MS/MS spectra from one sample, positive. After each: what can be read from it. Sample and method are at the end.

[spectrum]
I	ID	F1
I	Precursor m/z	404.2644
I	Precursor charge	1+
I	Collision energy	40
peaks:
301.795; 100%
99.045; 45% <C5H7O2+>
102.128; 28%
97.066; 27% <C6H9O+>
74.097; 24%
128.887; 20%
Call: Ion formula C20H38NO7+; adduct and structure open. A better scan would help confirm this. Estimated probability 0.91. Elutes at 0.6 min.

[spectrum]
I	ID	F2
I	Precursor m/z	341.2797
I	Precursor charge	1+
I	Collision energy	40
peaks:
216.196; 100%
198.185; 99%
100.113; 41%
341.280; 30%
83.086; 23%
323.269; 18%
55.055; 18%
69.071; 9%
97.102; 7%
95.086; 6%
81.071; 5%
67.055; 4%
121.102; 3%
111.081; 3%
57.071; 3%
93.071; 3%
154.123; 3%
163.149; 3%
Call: Ion formula C19H37N2O3+; adduct and structure open. Elutes at 0.7 min.

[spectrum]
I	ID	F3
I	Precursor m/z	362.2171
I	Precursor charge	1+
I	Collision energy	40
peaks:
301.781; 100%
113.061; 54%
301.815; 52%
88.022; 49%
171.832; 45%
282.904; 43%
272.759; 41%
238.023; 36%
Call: Ion formula C17H32NO7+; adduct and structure open. A better scan would help confirm this. Some main peaks are unassigned, so the spectrum may be mixed. Elutes at 0.6 min.

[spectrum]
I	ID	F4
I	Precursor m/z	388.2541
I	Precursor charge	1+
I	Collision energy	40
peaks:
89.060; 100% <C4H9O2+ from *CCOCCO>
133.087; 50% <C6H13O3+ from *CCOCCOCCO>
371.229; 42% <C16H35O9+ (NH3 lost)>
177.112; 18%
301.774; 11%
106.930; 11%
167.854; 10%
Call: Likely Octaethylene glycol, OCCOCCOCCOCCOCCOCCOCCOCCO (C16H34O9, [M+NH4]+). Estimated probability 0.90. Elutes at 0.4 min.
Chance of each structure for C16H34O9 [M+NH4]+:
Octaethylene glycol, OCCOCCOCCOCCOCCOCCOCCOCCO 0.90
none of these 0.10

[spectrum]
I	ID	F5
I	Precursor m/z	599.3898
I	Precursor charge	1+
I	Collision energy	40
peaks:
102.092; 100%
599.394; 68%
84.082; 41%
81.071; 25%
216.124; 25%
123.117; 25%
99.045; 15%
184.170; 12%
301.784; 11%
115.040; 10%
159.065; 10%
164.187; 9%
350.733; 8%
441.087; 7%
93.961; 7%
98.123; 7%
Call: By mass alone: 123.117 C9H15+, 115.040 C5H7O3+, 102.092 C5H12NO+, 99.045 C5H7O2+, 84.082 C5H10N+, 81.071 C6H9+. Often a marker: 84.082 (lysine or pipecolate immonium); isomers are possible. Candidate ion formulas, none certain: C31H55N2O9+ 0.38. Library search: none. Elutes at 0.5 min.

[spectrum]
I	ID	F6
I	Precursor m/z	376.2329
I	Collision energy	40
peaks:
301.783; 100%
113.061; 92% <C6H9O2+>
97.065; 63% <C6H9O+>
123.081; 54% <C8H11O+>
276.048; 52%
88.113; 50%
75.961; 44%
Call: Ion formula C18H34NO7+; adduct and structure open. A better scan would help confirm this. Estimated probability 0.94. Elutes at 0.6 min.

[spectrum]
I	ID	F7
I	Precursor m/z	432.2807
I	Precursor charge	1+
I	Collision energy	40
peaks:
89.060; 100% <C4H9O2+ from *CCOCCO>
133.086; 68% <C6H13O3+ from *CCOCCOCCO>
177.112; 38% <C8H17O4+ from *CCOCCOCCOCCO>
415.255; 33% <C18H39O10+ (NH3 lost)>
371.229; 10% <C16H35O9+ from *OCCOCCOCCOCCOCCOCCOCCOCCO>
301.787; 9%
233.912; 9%
411.744; 9%
50.923; 7%
Call: Likely Nonaethylene glycol, OCCOCCOCCOCCOCCOCCOCCOCCOCCO (C18H38O10, [M+NH4]+). Likely class: Organooxygen compounds. Estimated probability 0.86. Elutes at 0.4 min.
Chance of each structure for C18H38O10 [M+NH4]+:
Nonaethylene glycol, OCCOCCOCCOCCOCCOCCOCCOCCOCCO 0.86
none of these 0.14

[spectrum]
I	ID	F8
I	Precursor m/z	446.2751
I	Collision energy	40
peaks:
102.092; 100%
119.086; 67% <C9H11+>
81.071; 46% <C6H9+>
84.082; 35%
88.113; 33%
123.118; 29% <C9H15+>
301.799; 28%
99.045; 28% <C5H7O2+>
107.086; 28% <C8H11+>
74.098; 26%
95.086; 26% <C7H11+>
145.049; 25%
338.217; 21%
232.897; 19%
Call: Ion formula probably C22H40NO8+. A better scan would help confirm this. Estimated probability 0.84. The spectrum may be mixed. Elutes at 0.7 min.

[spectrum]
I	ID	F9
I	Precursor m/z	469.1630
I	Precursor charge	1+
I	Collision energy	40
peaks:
105.071; 100% <C8H9+>
469.164; 64% <C24H30KO7+ (precursor)>
121.065; 45% <C8H9O+>
89.061; 35%
51.980; 31%
144.989; 30%
85.067; 25%
Call: C24H30KO7+; most likely C24H30O7 as [M+K]+. No structure assigned. Another ion of the same compound would help confirm this. Estimated probability 0.82. Elutes at 0.8 min.

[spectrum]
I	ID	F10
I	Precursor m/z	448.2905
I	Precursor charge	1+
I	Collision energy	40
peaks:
88.113; 100%
133.065; 97% <C9H9O+>
102.128; 66%
134.069; 39%
97.066; 35% <C6H9O+>
99.045; 34% <C5H7O2+>
301.780; 26%
123.081; 25% <C8H11O+>
60.082; 15%
301.814; 14%
202.156; 14%
113.061; 14% <C6H9O2+>
74.098; 14%
90.883; 13%
153.105; 11%
Call: Ion formula C22H42NO8+; adduct and structure open. A better scan would help confirm this. Estimated probability 0.91. Elutes at 0.6 min.

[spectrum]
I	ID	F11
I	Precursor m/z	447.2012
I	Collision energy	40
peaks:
133.065; 100% <C9H9O+>
105.071; 10% <C8H9+>
88.113; 6%
301.798; 6%
59.061; 4%
279.121; 4%
74.061; 4%
123.081; 4%
79.055; 4%
429.111; 3%
102.128; 3%
428.440; 3%
438.493; 3%
69.034; 3%
341.734; 3%
157.086; 3%
94.925; 2%
123.926; 2%
Call: C24H31O8+; most likely C24H30O8 as [M+H]+. No structure assigned. Likely class: Benzene and substituted derivatives. A better scan would help confirm this. Estimated probability 0.83. Elutes at 0.6 min.

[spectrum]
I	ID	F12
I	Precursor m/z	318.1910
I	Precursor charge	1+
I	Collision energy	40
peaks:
113.060; 100% <C6H9O2+>
55.019; 38% <C3H3O+>
88.077; 10%
301.806; 8%
301.772; 7%
185.835; 6%
224.961; 6%
Call: C15H28NO6+; most likely C15H24O6 as [M+NH4]+. No structure assigned. Estimated probability 0.85. Elutes at 0.7 min.
Chance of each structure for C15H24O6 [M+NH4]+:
C=CC(=O)OCC(C)OCC(C)OC(C)COC(=O)C=C 0.21
2-[2-(2-prop-2-enoyloxypropoxy)propoxy]propyl prop-2-enoate, C=CC(=O)OCC(C)OCC(C)OCC(C)OC(=O)C=C 0.17
C=CC(=O)OC(C)COCC(C)OCC(C)OC(=O)C=C 0.05
none of these 0.57

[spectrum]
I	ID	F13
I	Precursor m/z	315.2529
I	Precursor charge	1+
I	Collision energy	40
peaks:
203.128; 100%
139.111; 58%
69.071; 53% <C5H9+>
81.071; 42% <C6H9+>
121.102; 40% <C9H13+ (C9H22O4 lost)>
93.071; 34% <C7H9+>
259.191; 29%
79.055; 22% <C6H7+>
301.794; 22%
185.118; 20% <C10H17O3+ (C8H18O lost)>
97.102; 18% <C7H13+>
97.065; 16% <C6H9O+>
57.071; 16% <C4H9+ from *CCCC>
190.786; 13%
95.086; 13% <C7H11+>
281.761; 13%
132.169; 12%
236.006; 12%
Call: Likely Dibutyl sebacate, CCCCOC(=O)CCCCCCCCC(=O)OCCCC (C18H34O4, [M+H]+). Estimated probability 0.87. Elutes at 0.7 min.
Chance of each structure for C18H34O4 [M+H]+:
Dibutyl sebacate, CCCCOC(=O)CCCCCCCCC(=O)OCCCC 0.87
none of these 0.13

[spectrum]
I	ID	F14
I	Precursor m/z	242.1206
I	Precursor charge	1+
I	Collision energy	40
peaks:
242.121; 100% <C12H20NO2S+ (precursor)>
106.066; 64% <C7H8N+ (C5H12O2S lost)>
214.089; 5%
196.079; 4% <C10H14NOS+ (C2H6O lost)>
120.057; 4%
Call: C12H20NO2S+; most likely C12H19NO2S as [M+H]+. No structure assigned. A better scan would help confirm this. Estimated probability 0.76. Elutes at 0.7 min.

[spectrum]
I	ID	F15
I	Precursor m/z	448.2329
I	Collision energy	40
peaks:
133.065; 100% <C9H9O+>
297.134; 23% <C15H21O6+ (C9H13NO lost)>
134.069; 13%
105.071; 7% <C8H9+>
279.123; 5%
123.081; 5% <C8H11O+>
69.034; 4% <C4H5O+>
88.113; 4%
301.780; 4%
107.086; 4%
215.783; 3%
301.813; 3%
97.065; 3%
111.081; 3%
102.129; 3%
206.884; 2%
81.034; 2%
113.060; 2%
Call: C24H34NO7+; most likely C24H30O7 as [M+NH4]+. No structure assigned. Likely class: Benzene and substituted derivatives. Estimated probability 0.88. The spectrum may be mixed. Elutes at 0.7 min.

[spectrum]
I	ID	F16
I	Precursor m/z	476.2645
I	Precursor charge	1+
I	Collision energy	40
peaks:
133.065; 100% <C9H9O+>
297.133; 26%
279.122; 10%
301.789; 9%
89.060; 5%
151.075; 4%
107.086; 4%
66.003; 4%
129.055; 4%
119.087; 3%
105.071; 3%
Call: Ion formula probably C26H38NO7+. Estimated probability 0.52. Elutes at 0.7 min.

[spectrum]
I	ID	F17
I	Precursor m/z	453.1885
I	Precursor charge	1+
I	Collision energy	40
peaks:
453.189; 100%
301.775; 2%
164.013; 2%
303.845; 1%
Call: Ion formula C24H30NaO7+; adduct and structure open. Another ion of the same compound would help confirm this. Elutes at 0.7 min.

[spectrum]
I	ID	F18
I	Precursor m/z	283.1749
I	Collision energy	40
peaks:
89.060; 100% <C4H9O2+ from *CCOCCO>
133.087; 38% <C6H13O3+ from *CCOCCOCCO>
177.112; 10% <C8H17O4+ from *CCOCCOCCOCCO>
283.176; 7% <C12H27O7+ (precursor)>
80.949; 5%
89.920; 3%
87.044; 3%
103.109; 3%
53.931; 3%
Call: Likely Hexaethylene glycol, OCCOCCOCCOCCOCCOCCO (C12H26O7, [M+H]+). Estimated probability 0.82. Elutes at 0.4 min.
Chance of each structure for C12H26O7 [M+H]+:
Hexaethylene glycol, OCCOCCOCCOCCOCCOCCO 0.82
none of these 0.18

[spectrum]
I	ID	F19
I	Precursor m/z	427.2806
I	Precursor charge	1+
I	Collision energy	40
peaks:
123.117; 100% <C9H15+>
81.071; 71% <C6H9+>
427.286; 48% <C22H39N2O6+ (precursor)>
301.783; 26%
84.082; 22% <C5H10N+>
133.065; 21% <C9H9O+>
58.066; 19% <C3H8N+>
95.086; 18% <C7H11+>
183.063; 17%
88.113; 14% <C5H14N+>
123.042; 12%
190.974; 11%
342.170; 11%
Call: C22H39N2O6+; most likely C22H38N2O6 as [M+H]+. No structure assigned. A better scan would help confirm this. Estimated probability 0.71. Elutes at 0.6 min.

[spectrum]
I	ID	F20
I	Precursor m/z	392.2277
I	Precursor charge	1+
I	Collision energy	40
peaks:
113.060; 100% <C6H9O2+>
69.035; 7% <C4H5O+>
149.024; 7% <C8H5O3+>
301.776; 4%
301.811; 4%
360.194; 4%
147.954; 3%
Call: Tentatively C=C(C)C(=O)OCCOCCOCCOCCOCCOC(=O)C(=C)C or a related isomer (C18H30O8, [M+NH4]+). Estimated probability 0.52. Elutes at 0.7 min.
Chance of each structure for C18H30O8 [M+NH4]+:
C=C(C)C(=O)OCCOCCOCCOCCOCCOC(=O)C(=C)C 0.37
none of these 0.63

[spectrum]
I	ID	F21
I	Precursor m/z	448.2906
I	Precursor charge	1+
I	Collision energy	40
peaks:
133.065; 100% <C9H9O+>
134.069; 28%
102.128; 24%
99.045; 15% <C5H7O2+>
301.784; 14%
97.065; 10% <C6H9O+>
297.134; 10%
88.113; 10%
113.060; 10% <C6H9O2+>
55.055; 9% <C4H7+>
203.006; 8%
71.050; 7% <C4H7O+>
55.988; 6%
Call: Ion formula probably C22H42NO8+. A better scan would help confirm this. Estimated probability 0.89. The spectrum may be mixed. Elutes at 0.7 min.

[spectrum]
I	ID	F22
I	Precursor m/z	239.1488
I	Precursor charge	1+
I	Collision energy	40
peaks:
89.060; 100% <C4H9O2+ from *CCOCCO>
133.086; 40% <C6H13O3+ from *CCOCCOCCO>
102.128; 17%
239.150; 12% <C10H23O6+ (precursor)>
177.113; 5% <C8H17O4+ from *CCOCCOCCOCCO>
151.097; 4% <C6H15O4+ from *OCCOCCOCCO>
195.123; 3%
161.900; 2%
226.015; 2%
Call: Likely pentaethylene glycol, OCCOCCOCCOCCOCCO (C10H22O6, [M+H]+). Likely class: Organooxygen compounds. Estimated probability 0.89. Elutes at 0.4 min.
Chance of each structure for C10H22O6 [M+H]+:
pentaethylene glycol, OCCOCCOCCOCCOCCO 0.89
none of these 0.11

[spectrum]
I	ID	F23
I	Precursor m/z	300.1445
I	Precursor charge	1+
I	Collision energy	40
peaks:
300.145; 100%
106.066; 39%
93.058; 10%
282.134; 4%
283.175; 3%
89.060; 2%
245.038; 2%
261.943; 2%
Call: Candidate ion formulas, none certain: C14H22NO6+ 0.89. Top candidate: [M+H]+ of C14H21NO6. Under C14H22NO6+: fragment formulas: 106.066 C7H8N+, 89.060 C4H9O2+. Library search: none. Elutes at 0.7 min.

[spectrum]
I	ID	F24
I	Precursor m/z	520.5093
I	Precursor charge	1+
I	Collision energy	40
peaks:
520.512; 100% <C34H66NO2+ (precursor)>
264.268; 73%
502.501; 66% <C34H64NO+ (H2O lost)>
301.802; 43%
79.055; 35% <C6H7+>
93.071; 35% <C7H9+>
102.128; 33% <C6H16N+>
67.055; 33% <C5H7+>
55.055; 32% <C4H7+>
280.263; 31%
81.071; 26% <C6H9+>
69.071; 25% <C5H9+>
59.062; 19%
71.087; 18% <C5H11+>
420.292; 16%
95.087; 16% <C7H11+>
57.035; 15% <C3H5O+>
497.161; 14%
Call: Ion formula C34H66NO2+; adduct and structure open. Estimated probability 0.99. Elutes at 0.7 min.

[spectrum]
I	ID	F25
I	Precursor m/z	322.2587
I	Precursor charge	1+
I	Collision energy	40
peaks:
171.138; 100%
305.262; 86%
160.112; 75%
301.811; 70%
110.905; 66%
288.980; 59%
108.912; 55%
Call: Ion formula C16H36NO5+; adduct and structure open. A better scan would help confirm this. Elutes at 0.7 min.

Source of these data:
Organism: Homo sapiens
MS platform: Thermo Q Exactive HF hybrid Orbitrap
Treatment: mock infection (DMEM only)
Strain: A549
Material: A549 cells
Time: 4 days
Study: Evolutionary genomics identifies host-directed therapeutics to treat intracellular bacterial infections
